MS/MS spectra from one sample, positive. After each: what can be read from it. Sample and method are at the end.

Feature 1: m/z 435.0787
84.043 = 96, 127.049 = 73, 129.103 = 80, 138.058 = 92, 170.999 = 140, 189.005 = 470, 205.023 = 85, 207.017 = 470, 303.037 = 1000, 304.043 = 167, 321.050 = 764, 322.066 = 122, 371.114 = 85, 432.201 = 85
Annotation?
Precursor loses C5H8O4 to 303.037. Low-mass fragments fit 129.103 C6H13N2O+. It comes off at 49 s.

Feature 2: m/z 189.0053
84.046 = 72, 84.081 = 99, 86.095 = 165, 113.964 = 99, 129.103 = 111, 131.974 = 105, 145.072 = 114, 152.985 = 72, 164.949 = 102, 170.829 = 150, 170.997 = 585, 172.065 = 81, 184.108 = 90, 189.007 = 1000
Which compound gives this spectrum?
Precursor loses 2 H2O to 152.985. It comes off at 52 s.

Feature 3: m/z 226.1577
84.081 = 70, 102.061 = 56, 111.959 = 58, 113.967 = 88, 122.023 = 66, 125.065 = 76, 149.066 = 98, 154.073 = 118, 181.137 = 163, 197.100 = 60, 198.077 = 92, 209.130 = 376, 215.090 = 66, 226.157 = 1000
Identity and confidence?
Precursor loses CH3NO to 181.137. Low-mass fragments fit 84.081 C5H10N+. Commonly read as 84.081 (lysine or pipecolate immonium), though other structures fit. It comes off at 53 s.

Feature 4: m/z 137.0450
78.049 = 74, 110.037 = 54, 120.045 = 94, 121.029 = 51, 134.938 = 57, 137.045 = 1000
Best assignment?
Tentative composition C4H9O5+. May be an in-source fragment. It comes off at 61 s.

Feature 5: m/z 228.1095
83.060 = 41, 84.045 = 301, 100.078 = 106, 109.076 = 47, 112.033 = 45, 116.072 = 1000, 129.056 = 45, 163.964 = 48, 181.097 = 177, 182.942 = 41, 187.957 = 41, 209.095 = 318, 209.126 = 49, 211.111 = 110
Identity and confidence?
Tentative composition C8H14N5O3+. This ion alone may not settle the call. It comes off at 108 s.

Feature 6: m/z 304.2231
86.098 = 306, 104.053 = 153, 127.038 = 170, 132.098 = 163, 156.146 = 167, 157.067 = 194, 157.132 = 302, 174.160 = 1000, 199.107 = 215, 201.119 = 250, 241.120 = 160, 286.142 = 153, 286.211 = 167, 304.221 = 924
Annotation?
Low-mass fragments fit 174.160 C8H20N3O+. It comes off at 118 s.

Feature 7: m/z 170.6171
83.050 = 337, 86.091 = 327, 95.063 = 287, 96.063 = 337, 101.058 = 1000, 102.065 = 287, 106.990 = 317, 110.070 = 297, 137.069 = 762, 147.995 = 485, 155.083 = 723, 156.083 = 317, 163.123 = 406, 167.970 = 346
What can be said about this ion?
Unassigned. It comes off at 120 s.

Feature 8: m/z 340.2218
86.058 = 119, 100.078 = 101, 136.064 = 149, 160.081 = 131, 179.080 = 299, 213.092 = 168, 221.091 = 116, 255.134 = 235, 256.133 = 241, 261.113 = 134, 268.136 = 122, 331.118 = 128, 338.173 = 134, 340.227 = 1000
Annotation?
Not annotated. It comes off at 122 s.

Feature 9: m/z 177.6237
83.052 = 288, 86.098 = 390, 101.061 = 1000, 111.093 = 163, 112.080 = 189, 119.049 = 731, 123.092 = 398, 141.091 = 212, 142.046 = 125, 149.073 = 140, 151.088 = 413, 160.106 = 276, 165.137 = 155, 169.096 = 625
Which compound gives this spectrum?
Unknown. It comes off at 123 s.

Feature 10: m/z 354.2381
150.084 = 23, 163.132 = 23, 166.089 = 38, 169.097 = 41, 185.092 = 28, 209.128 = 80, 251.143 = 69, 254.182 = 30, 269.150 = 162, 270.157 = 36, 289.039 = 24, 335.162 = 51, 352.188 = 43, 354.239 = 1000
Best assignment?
No confident match or formula. It comes off at 124 s.

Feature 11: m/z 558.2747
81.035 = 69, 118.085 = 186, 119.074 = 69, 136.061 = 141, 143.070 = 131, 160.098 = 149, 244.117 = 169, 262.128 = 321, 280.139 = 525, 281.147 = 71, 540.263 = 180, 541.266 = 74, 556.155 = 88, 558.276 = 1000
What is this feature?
Precursor loses H2O to 540.263. It comes off at 132 s.

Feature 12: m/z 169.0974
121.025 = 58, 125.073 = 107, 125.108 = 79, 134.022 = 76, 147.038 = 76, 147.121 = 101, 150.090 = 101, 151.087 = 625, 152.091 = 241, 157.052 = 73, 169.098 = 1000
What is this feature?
Likely formula C8H12N2O2 ([M+H]+, ion C8H13N2O2+). It comes off at 134 s.

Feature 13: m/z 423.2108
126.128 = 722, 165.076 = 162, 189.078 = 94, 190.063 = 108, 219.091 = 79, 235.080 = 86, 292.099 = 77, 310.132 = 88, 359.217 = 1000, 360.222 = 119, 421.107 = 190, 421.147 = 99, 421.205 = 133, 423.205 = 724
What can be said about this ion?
Low-mass fragments fit 126.128 C8H16N+. It comes off at 135 s.

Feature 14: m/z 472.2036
86.096 = 210 C5H12N+, 132.067 = 128, 133.061 = 326 C4H9N2O3+, 169.134 = 166 C9H17N2O+, 189.086 = 146, 197.127 = 351 C8H15N5O+•, 203.070 = 112, 230.079 = 467, 231.060 = 194, 248.088 = 1000 C8H14N3O6+, 286.110 = 308, 340.144 = 123, 470.183 = 123, 472.202 = 481 C19H30N5O9+ (precursor)
What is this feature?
Likely formula C19H29N5O9 ([M+H]+, ion C19H30N5O9+). This scan alone may not settle the call. Confidence 0.75. It comes off at 136 s.

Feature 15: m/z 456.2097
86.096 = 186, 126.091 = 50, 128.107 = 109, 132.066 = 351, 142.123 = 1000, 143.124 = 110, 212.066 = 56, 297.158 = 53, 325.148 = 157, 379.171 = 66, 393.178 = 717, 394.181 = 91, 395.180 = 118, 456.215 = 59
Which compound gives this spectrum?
Low-mass fragments fit 142.123 C8H16NO+, 132.066 C5H10NO3+, 128.107 C7H14NO+, 86.096 C5H12N+. Commonly read as 86.096 (leucine or isoleucine immonium), though other structures fit. It comes off at 146 s.

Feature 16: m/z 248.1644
100.075 = 58 C5H10NO+, 109.075 = 27, 184.107 = 27, 186.090 = 171, 187.099 = 35 C12H13NO+•, 188.069 = 23, 196.138 = 25, 203.079 = 36, 207.119 = 26, 214.125 = 61, 232.132 = 23, 233.142 = 266 C14H19NO2+•, 234.148 = 32, 248.165 = 1000 C15H22NO2+ (precursor)
What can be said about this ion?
Tentative composition C15H22NO2+. Confidence 0.86. It comes off at 150 s.

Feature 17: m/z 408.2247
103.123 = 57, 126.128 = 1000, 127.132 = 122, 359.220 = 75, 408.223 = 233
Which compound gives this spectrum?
Low-mass fragments fit 126.128 C8H16N+, 103.123 C5H15N2+. It comes off at 151 s.

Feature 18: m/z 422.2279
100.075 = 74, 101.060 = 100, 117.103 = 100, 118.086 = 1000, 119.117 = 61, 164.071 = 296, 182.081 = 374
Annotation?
Low-mass fragments fit 118.086 C5H12NO2+, 117.103 C5H13N2O+, 101.060 C5H9O2+. It comes off at 152 s.

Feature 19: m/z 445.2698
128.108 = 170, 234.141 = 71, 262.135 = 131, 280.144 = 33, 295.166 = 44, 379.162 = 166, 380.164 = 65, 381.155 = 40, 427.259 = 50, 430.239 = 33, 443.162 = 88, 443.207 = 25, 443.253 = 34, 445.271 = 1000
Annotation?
Precursor loses H2O to 427.259. Low-mass fragments fit 128.108 C7H14NO+. It comes off at 158 s.

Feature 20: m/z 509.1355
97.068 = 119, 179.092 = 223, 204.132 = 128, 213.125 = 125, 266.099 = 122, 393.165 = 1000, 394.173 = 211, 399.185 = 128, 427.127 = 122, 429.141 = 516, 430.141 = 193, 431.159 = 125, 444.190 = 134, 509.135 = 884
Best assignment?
Candidate ion formulas, none certain: C24H26N2NaO7S+ 0.10. It comes off at 159 s.

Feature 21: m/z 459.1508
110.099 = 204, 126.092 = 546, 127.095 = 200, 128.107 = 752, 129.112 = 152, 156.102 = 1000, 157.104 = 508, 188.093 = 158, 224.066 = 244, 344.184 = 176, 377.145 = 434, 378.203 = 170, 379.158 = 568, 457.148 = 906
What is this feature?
Low-mass fragments fit 128.107 C7H14NO+, 126.092 C7H12NO+. It comes off at 159 s.

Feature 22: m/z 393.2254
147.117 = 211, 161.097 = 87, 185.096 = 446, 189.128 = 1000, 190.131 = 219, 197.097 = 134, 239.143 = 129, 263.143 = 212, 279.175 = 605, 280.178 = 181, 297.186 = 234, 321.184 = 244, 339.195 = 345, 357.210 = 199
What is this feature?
Precursor loses 3 H2O to 339.195. Low-mass fragments fit 147.117 C11H15+. It comes off at 160 s.

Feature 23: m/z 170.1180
86.096 = 26, 92.047 = 16, 96.080 = 20, 109.102 = 22 C8H13+ loss of CH3NO2, 120.025 = 18, 121.917 = 14, 122.044 = 15, 124.077 = 39, 124.113 = 22 C8H14N+ loss of CH2O2, 125.100 = 29, 129.044 = 18, 152.106 = 294 C9H14NO+ loss of H2O, 153.113 = 35, 170.118 = 1000 C9H16NO2+ (precursor)
What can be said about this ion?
Likely formula C9H15NO2 ([M+H]+, ion C9H16NO2+). Confidence 0.75. It comes off at 160 s.
Possible structures for C9H15NO2 [M+H]+ (probability): 8a-hydroxy-8-methyl-1,2,5,6,7,8-hexahydroindolizin-3-one, CC1CCCN2C(=O)CCC12O: 11%; CC1C(=O)N2CCCC2C1CO: 3%; something else: 86%

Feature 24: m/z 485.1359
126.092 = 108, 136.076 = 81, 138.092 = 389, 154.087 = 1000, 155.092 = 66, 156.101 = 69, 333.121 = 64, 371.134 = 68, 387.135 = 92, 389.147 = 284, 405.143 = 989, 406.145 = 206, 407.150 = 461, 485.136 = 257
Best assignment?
Likely metal adduct ion. Confidence 0.54. It comes off at 162 s.

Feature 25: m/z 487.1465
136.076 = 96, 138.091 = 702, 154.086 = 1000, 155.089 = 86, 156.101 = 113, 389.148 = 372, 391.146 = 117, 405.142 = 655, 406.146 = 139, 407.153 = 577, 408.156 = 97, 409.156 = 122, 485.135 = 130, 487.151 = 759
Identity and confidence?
Low-mass fragments fit 154.086 C8H12NO2+, 136.076 C8H10NO+. It comes off at 163 s.

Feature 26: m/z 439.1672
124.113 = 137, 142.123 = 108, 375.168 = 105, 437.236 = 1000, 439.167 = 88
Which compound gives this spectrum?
Low-mass fragments fit 142.123 C8H16NO+, 124.113 C8H14N+. It comes off at 171 s.

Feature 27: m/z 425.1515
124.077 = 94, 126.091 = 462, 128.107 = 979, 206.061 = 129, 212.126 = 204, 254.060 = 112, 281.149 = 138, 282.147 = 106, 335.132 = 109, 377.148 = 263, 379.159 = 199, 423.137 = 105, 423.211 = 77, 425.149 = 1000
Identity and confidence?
Precursor loses CH4S to 377.148. Low-mass fragments fit 128.107 C7H14NO+. It comes off at 171 s.

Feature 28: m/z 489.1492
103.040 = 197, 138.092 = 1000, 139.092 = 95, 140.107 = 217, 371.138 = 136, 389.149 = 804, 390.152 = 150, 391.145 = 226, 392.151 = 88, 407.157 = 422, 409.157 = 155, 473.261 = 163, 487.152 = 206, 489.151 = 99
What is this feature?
Low-mass fragments fit 138.092 C8H12NO+. It comes off at 177 s.

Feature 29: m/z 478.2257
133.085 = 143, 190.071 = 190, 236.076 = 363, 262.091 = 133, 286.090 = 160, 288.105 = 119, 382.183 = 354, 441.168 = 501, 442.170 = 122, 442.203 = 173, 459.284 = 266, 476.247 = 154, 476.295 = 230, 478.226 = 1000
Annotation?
Unassigned. It comes off at 182 s.

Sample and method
Source: Homo sapiens
MS platform: maXis
Study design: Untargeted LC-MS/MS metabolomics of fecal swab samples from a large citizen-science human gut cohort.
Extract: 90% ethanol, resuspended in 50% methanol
Material: feces
Project: AmericanGut3K dataset
